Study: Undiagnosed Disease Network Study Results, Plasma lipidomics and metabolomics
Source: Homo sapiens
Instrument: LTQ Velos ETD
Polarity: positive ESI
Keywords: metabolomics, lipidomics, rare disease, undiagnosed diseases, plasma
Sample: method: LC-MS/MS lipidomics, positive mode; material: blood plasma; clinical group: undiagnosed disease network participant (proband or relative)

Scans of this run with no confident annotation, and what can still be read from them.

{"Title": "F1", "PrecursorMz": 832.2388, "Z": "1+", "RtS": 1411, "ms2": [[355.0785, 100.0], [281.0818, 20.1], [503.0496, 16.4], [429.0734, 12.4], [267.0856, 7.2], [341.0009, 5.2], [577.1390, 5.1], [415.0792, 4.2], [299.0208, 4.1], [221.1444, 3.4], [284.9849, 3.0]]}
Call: Likely siloxane background ion. This scan alone may not settle the call.

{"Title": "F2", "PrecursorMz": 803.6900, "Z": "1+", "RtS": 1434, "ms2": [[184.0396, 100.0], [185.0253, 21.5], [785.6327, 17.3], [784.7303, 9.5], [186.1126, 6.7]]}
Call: Best ion formula, uncertain: C46H94N2O6P+. The selected precursor is its M+2 isotope peak.

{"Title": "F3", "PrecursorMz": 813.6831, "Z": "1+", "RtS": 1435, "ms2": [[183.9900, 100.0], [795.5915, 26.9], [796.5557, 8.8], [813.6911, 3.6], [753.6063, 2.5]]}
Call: Best ion formula, uncertain: C47H94N2O6P+. This scan alone may not settle the call. Much of the strong signal is not assigned to this ion.

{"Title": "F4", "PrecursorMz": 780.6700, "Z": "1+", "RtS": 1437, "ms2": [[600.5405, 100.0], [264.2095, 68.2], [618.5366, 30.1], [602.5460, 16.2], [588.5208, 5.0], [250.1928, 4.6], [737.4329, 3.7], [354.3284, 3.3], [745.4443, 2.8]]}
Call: Ion formula C47H90NO7+; adduct and structure open. This scan alone may not settle the call. Much of the strong signal is not assigned to this ion.

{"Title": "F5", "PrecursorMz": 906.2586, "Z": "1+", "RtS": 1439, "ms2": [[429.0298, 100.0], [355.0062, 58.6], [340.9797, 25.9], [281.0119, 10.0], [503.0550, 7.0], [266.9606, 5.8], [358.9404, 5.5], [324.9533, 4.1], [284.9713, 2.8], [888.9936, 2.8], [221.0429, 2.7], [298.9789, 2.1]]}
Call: Likely siloxane background ion. This scan alone may not settle the call.

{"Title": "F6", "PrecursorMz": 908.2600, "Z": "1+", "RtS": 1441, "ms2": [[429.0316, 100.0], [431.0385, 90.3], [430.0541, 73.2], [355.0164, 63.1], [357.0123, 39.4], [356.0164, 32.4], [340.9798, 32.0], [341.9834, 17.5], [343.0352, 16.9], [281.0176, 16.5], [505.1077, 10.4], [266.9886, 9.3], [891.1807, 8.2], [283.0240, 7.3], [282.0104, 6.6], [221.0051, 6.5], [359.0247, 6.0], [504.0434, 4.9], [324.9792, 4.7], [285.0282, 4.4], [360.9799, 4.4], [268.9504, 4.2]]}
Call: Likely siloxane background ion. This scan alone may not settle the call.

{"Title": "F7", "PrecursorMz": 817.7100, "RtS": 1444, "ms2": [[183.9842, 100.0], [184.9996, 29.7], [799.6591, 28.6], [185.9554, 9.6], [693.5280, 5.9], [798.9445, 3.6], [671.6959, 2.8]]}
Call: Best ion formula, uncertain: C47H98N2O6P+. This scan alone may not settle the call. Much of the strong signal is not assigned to this ion.

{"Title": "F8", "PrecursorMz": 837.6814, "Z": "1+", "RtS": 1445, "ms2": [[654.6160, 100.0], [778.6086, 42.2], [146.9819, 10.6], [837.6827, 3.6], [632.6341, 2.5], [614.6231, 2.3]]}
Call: Likely the lipid SM 42:1;O2 (C47H95N2O6P, [M+Na]+).
Peaks: 146.9819 C2H5NaO4P+; 778.6086 C44H86NNaO6P+; 837.6827 precursor
